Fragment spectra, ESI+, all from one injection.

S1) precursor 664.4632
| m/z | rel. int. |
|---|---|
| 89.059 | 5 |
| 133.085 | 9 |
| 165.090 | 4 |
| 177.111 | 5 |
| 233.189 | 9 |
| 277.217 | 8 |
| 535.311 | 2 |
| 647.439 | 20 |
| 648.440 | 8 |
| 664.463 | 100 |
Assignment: [M+NH4]+ of C34H62O11; best candidate, uncertain: Oxtoxynol-10, CC(C)(C)CC(C)(C)c1ccc(OCCOCCOCCOCCOCCOCCOCCOCCOCCOCCO)cc1. Likely class: Benzene and substituted derivatives. (p = 0.58). RT = 10.3 min.
Ranked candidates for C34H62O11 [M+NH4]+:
  0.58 Oxtoxynol-10, CC(C)(C)CC(C)(C)c1ccc(OCCOCCOCCOCCOCCOCCOCCOCCOCCOCCO)cc1
  0.10 CCCCCCCCc1ccc(OCCOCCOCCOCCOCCOCCOCCOCCOCCOCCO)cc1
  0.04 CCCCCC(C)(C)c1ccc(OCCOCCOCCOCCOCCOCCOCCOCCOCCOCCO)cc1
  0.28 something else
Assigned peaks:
  664.463 C34H66NO11+ precursor
  647.439 C34H63O11+ loss of NH3
  535.311 C26H47O11+
  277.217 C18H29O2+
  233.189 C16H25O+
  177.111 C8H17O4+
  165.090 C10H13O2+
  133.085 C6H13O3+
  89.059 C4H9O2+

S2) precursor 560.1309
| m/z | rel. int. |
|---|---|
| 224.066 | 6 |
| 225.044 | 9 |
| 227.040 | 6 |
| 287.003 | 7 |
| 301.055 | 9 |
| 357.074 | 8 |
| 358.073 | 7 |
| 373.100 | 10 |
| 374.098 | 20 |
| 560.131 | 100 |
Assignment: Unknown. RT = 10.3 min

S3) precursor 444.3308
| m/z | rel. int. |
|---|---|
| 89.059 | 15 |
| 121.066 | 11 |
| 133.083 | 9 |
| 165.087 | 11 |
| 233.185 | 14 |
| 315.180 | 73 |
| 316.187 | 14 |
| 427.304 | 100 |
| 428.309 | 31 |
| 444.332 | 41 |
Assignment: [M+NH4]+ of C24H42O6, probably CC(C)(C)CC(C)(C)c1ccc(OCCOCCOCCOCCOCCO)cc1. Likely class: Benzene and substituted derivatives. (p = 0.73). RT = 10.5 min.
Ranked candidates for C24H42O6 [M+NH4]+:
  0.73 CC(C)(C)CC(C)(C)c1ccc(OCCOCCOCCOCCOCCO)cc1
  0.05 CCCCCC(C)(C)c1ccc(OCCOCCOCCOCCOCCO)cc1
  0.22 something else
Assigned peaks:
  444.332 C24H46NO6+ precursor
  427.304 C24H43O6+ loss of NH3
  315.180 C16H27O6+ (piece *c1ccc(OCCOCCOCCOCCOCCO)cc1)

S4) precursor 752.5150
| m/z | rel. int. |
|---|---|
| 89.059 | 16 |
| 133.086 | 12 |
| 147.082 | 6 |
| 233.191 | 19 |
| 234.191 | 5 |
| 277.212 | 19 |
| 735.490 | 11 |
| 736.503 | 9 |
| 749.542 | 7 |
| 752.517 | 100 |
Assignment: Ion formula probably C38H74NO13+. (p = 0.64). RT = 10.4 min.
Ranked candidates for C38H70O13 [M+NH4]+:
  0.09 CC(C)(C)CC(C)(C)c1ccc(OCCOCCOCCOCCOCCOCCOCCOCCOCCOCCOCCOCCO)cc1
  0.08 CCCCCCCCc1ccc(OCCOCCOCCOCCOCCOCCOCCOCCOCCOCCOCCOCCO)cc1
  0.83 something else
Assigned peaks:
  752.517 C38H74NO13+ precursor
  735.490 C38H71O13+ loss of NH3
  277.212 C18H29O2+
  233.191 C16H25O+
  133.086 C6H13O3+
  89.059 C4H9O2+

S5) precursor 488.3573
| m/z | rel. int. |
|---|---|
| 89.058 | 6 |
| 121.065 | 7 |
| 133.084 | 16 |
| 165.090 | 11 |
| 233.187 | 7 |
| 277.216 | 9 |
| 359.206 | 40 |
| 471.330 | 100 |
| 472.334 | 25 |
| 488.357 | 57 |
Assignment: [M+NH4]+ of C26H46O7, probably CC(C)(C)CC(C)(C)c1ccc(OCCOCCOCCOCCOCCOCCO)cc1. Likely class: Benzene and substituted derivatives. (p = 0.75). RT = 10.6 min.
Ranked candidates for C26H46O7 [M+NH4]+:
  0.75 CC(C)(C)CC(C)(C)c1ccc(OCCOCCOCCOCCOCCOCCO)cc1
  0.25 something else
Assigned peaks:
  488.357 C26H50NO7+ precursor
  471.330 C26H47O7+ loss of NH3
  359.206 C18H31O7+ (piece *c1ccc(OCCOCCOCCOCCOCCOCCO)cc1)
  233.187 C16H25O+ (piece *CCOc1ccc(C(C)(C)CC(C)(C)C)cc1)
  165.090 C10H13O2+
  121.065 C8H9O+

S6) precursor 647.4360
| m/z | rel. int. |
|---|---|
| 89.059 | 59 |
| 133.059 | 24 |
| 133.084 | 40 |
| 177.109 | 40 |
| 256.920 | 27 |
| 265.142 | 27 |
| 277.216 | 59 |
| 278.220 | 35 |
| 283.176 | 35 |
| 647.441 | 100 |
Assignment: Ion formula probably C34H63O11+. (p = 0.81). RT = 10.6 min.
Ranked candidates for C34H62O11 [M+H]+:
  0.19 Oxtoxynol-10, CC(C)(C)CC(C)(C)c1ccc(OCCOCCOCCOCCOCCOCCOCCOCCOCCOCCO)cc1
  0.18 CC(C)(C)c1ccc(OCCOCCOCCOCCOCCOCCOCCOCCOCCOCCO)c(C(C)(C)C)c1
  0.06 CC(C)CCCCCc1ccccc1OCCOCCOCCOCCOCCOCCOCCOCCOCCOCCO
  0.04 CCCCCCCCc1ccccc1OCCOCCOCCOCCOCCOCCOCCOCCOCCOCCO
  0.04 CCCCCCCCc1ccc(OCCOCCOCCOCCOCCOCCOCCOCCOCCOCCO)cc1
  0.49 something else
Assigned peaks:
  647.441 C34H63O11+ precursor
  283.176 C12H27O7+
  277.216 C18H29O2+
  265.142 C15H21O4+
  133.084 C6H13O3+
  89.059 C4H9O2+

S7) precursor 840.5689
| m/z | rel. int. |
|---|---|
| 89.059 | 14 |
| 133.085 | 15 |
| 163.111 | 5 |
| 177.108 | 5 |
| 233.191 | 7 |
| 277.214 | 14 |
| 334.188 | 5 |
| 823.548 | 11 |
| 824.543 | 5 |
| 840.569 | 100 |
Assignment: Ion formula probably C42H82NO15+. A better scan would help confirm this. (p = 0.74). RT = 10.5 min.
Assigned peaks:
  840.569 C42H82NO15+ precursor
  277.214 C18H29O2+
  233.191 C16H25O+
  163.111 C11H15O+
  133.085 C6H13O3+
  89.059 C4H9O2+

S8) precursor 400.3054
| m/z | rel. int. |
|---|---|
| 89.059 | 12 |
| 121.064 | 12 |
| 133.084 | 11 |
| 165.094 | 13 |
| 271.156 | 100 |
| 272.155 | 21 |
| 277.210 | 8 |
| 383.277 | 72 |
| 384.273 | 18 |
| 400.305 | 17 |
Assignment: [M+NH4]+ of C22H38O5; best candidate, uncertain: Triton X-45(n=4), CC(C)(C)CC(C)(C)c1ccc(OCCOCCOCCOCCO)cc1. (p = 0.65). RT = 10.6 min.
Ranked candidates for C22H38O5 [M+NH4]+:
  0.65 Triton X-45(n=4), CC(C)(C)CC(C)(C)c1ccc(OCCOCCOCCOCCO)cc1
  0.35 something else
Assigned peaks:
  400.305 C22H42NO5+ precursor
  384.273 C21H38NO5+ loss of CH4
  383.277 C22H39O5+ loss of NH3
  271.156 C14H23O5+
  121.064 C8H9O+

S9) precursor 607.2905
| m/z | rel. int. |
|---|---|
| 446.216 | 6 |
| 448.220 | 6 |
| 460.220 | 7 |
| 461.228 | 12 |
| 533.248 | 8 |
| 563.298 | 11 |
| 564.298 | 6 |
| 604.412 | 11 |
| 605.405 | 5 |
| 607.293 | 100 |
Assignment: Likely formula C36H38N4O5 ([M+H]+, ion C36H39N4O5+). Likely class: Tetrapyrroles and derivatives. A better scan would help confirm this. (p = 0.76). RT = 10.3 min.
Assigned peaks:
  607.293 C36H39N4O5+ precursor
  563.298 C35H39N4O3+ loss of CO2
  533.248 C33H33N4O3+ loss of C3H6O2
  460.220 C27H30N3O4+
  448.220 C26H30N3O4+

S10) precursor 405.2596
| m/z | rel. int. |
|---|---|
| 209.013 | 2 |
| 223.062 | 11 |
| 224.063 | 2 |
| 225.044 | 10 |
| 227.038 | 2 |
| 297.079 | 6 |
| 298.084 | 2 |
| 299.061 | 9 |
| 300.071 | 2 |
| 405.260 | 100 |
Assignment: Reads as siloxane background ion. (p = 0.95). RT = 10.5 min

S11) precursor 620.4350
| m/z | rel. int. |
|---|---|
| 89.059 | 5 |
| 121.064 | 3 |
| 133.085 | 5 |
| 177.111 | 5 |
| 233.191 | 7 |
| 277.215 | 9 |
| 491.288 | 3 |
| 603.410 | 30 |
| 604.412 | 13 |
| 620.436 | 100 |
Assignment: [M+NH4]+ of C32H58O10; best candidate, uncertain: Igepal CA, CC(C)(C)CC(C)(C)c1ccc(OCCOCCOCCOCCOCCOCCOCCOCCOCCO)cc1. Likely class: Benzene and substituted derivatives. (p = 0.58). RT = 10.3 min.
Ranked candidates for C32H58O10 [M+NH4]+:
  0.58 Igepal CA, CC(C)(C)CC(C)(C)c1ccc(OCCOCCOCCOCCOCCOCCOCCOCCOCCO)cc1
  0.13 CCCCCCCCc1ccc(OCCOCCOCCOCCOCCOCCOCCOCCOCCO)cc1
  0.29 something else
Assigned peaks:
  620.436 C32H62NO10+ precursor
  603.410 C32H59O10+ loss of NH3
  277.215 C18H29O2+
  233.191 C16H25O+
  177.111 C8H17O4+
  133.085 C6H13O3+
  121.064 C8H9O+
  89.059 C4H9O2+

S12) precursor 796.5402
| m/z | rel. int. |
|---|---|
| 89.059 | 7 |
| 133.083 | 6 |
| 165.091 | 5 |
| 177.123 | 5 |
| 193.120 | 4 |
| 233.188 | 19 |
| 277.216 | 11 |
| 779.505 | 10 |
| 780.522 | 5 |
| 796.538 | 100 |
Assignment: Ion formula probably C40H78NO14+. A better scan would help confirm this. (p = 0.82). RT = 10.5 min.
Ranked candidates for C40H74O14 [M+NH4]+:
  0.11 Triton X-100.13, CC(C)(C)CC(C)(C)c1ccc(OCCOCCOCCOCCOCCOCCOCCOCCOCCOCCOCCOCCOCCO)cc1
  0.08 CCCCCCCCc1ccc(OCCOCCOCCOCCOCCOCCOCCOCCOCCOCCOCCOCCOCCO)cc1
  0.81 something else
Assigned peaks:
  796.538 C40H78NO14+ precursor
  779.505 C40H75O14+ loss of NH3
  277.216 C18H29O2+
  233.188 C16H25O+
  193.120 C12H17O2+
  165.091 C10H13O2+
  89.059 C4H9O2+

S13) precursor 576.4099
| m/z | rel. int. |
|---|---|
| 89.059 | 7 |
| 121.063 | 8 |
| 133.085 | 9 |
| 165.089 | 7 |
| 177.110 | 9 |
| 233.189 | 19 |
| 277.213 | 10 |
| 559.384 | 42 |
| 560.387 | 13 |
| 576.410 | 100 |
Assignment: [M+NH4]+ of C30H54O9, probably Anapoe-X-114, CC(C)(C)CC(C)(C)c1ccc(OCCOCCOCCOCCOCCOCCOCCOCCO)cc1. (p = 0.73). RT = 10.3 min.
Ranked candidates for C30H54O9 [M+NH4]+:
  0.73 Anapoe-X-114, CC(C)(C)CC(C)(C)c1ccc(OCCOCCOCCOCCOCCOCCOCCOCCO)cc1
  0.04 CCCCCCCCc1ccc(OCCOCCOCCOCCOCCOCCOCCOCCO)cc1
  0.23 something else
Assigned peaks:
  576.410 C30H58NO9+ precursor
  559.384 C30H55O9+ loss of NH3
  277.213 C18H29O2+ (piece *CCOCCOc1ccc(C(C)(C)CC(C)(C)C)cc1)
  233.189 C16H25O+ (piece *CCOc1ccc(C(C)(C)CC(C)(C)C)cc1)
  177.110 C8H17O4+ (piece *CCOCCOCCOCCO)
  165.089 C10H13O2+
  133.085 C6H13O3+ (piece *CCOCCOCCO)
  121.063 C8H9O+
  89.059 C4H9O2+ (piece *CCOCCO)

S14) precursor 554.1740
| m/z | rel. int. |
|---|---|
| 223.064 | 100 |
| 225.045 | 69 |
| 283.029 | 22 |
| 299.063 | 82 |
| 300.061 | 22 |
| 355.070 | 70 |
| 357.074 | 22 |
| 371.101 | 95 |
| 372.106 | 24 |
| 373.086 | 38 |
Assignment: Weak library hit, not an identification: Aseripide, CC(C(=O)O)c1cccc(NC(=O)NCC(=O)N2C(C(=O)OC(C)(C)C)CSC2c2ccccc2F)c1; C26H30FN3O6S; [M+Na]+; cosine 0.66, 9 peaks. RT = 10.3 min

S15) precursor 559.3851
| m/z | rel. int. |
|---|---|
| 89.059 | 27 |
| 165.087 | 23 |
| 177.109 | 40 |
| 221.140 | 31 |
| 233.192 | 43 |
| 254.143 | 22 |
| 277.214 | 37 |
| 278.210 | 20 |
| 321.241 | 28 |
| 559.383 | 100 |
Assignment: Ion formula probably C30H55O9+. A better scan would help confirm this. RT = 10.5 min

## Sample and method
Source: Citrus sinensis
Acquired on: maXis 4G
Sample: extract: ethanol (100%); material: leaf
Dataset: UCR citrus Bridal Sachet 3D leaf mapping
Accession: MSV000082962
